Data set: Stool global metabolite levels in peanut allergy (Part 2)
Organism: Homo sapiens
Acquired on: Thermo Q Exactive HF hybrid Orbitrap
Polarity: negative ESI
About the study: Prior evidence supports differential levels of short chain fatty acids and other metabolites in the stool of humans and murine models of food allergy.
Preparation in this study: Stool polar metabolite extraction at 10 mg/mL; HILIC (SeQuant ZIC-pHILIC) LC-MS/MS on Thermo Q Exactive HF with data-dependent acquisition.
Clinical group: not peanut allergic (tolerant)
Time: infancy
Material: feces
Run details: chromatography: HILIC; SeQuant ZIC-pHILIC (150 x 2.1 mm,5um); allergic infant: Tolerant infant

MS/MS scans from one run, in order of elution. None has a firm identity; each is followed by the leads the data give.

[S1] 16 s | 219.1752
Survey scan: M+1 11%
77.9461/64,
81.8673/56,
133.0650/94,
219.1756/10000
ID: Ion formula probably C15H23O-. This scan alone may not settle the call.

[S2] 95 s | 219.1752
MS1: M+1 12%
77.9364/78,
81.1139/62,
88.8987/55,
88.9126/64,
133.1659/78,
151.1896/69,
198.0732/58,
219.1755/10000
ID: The ion is C15H23O-. This scan alone may not settle the call.

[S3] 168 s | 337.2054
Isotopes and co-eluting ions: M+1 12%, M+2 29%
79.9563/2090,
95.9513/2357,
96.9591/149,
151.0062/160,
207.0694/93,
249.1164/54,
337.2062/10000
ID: Ion formula probably C16H33O5S-.

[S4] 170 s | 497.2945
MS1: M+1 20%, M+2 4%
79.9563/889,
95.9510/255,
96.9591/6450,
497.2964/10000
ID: Ion formula probably C27H45O6S-. Another ion of the same compound would help confirm this.

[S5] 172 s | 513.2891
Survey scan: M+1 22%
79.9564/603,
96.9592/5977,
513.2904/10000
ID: Ion formula probably C27H45O7S-. Another ion of the same compound would help confirm this.

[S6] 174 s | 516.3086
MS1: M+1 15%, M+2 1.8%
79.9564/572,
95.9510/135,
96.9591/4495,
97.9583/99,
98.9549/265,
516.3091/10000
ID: Ion formula probably C27H47O7S-. The selected precursor is its M+1 isotope peak.

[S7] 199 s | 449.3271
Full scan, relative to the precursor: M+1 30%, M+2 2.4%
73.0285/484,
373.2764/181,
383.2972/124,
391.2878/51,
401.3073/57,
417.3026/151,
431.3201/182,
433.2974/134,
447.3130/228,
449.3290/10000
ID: Ion formula probably C27H45O5-.

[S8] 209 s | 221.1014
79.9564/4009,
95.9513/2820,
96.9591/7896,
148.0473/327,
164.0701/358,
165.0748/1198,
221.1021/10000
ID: Likely multiply charged ion. Another ion of the same compound would help confirm this. Estimated probability 0.90.

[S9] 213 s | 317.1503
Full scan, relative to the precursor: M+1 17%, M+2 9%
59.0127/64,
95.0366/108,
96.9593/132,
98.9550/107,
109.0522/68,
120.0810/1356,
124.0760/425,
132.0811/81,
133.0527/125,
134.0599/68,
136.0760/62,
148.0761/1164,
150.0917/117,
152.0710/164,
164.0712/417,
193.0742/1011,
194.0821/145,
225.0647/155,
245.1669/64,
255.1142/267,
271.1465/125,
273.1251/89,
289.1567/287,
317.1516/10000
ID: Losses from the precursor: CO to 289.1567. Small ions: 109.0522 C4H5N4-.

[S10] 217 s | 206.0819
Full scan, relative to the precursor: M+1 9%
58.0287/1758,
70.0287/1052,
91.0543/792,
147.0445/2515,
156.0654/249,
162.0911/278,
164.0712/10000 "C9H10NO2- loss of C2H2O",
206.0821/8203 "C11H12NO3- (precursor)"
ID: Ion formula probably C11H12NO3-. The call may need more than this one scan. Estimated probability 0.76.

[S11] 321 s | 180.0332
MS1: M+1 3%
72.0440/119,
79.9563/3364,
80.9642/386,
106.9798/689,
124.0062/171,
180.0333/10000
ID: Likely inorganic or metal-containing ion. Estimated probability 0.80.

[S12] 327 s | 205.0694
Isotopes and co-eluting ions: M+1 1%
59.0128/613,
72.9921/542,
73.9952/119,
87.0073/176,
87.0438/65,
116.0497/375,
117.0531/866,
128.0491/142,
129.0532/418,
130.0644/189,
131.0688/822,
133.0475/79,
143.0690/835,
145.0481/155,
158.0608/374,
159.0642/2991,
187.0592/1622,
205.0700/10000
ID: Losses from the precursor: H2O to 187.0592, CH2O2 to 159.0642, C2H2O3 to 131.0688.

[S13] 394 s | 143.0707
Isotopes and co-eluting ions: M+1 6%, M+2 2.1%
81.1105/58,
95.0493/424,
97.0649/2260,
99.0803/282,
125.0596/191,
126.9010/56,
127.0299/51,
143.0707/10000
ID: Losses from the precursor: CO2 to 99.0803, CH2O2 to 97.0649.

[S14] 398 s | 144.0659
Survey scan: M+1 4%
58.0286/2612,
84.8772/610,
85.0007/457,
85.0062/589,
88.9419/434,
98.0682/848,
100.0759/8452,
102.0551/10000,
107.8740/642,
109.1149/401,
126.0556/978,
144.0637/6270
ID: Losses from the precursor: C2H2O to 102.0551, CO2 to 100.0759.

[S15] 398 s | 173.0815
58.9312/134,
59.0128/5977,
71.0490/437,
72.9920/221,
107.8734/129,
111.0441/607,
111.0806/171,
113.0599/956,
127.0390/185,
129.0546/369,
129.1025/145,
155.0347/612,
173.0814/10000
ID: Ion formula probably C8H13O4-. The call may need more than this one scan.

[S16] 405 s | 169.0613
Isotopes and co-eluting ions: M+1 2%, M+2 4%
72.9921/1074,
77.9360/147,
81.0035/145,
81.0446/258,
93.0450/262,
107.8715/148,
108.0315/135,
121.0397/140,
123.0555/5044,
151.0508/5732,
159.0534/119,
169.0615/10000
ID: Losses from the precursor: H2O to 151.0508, CH2O2 to 123.0555.
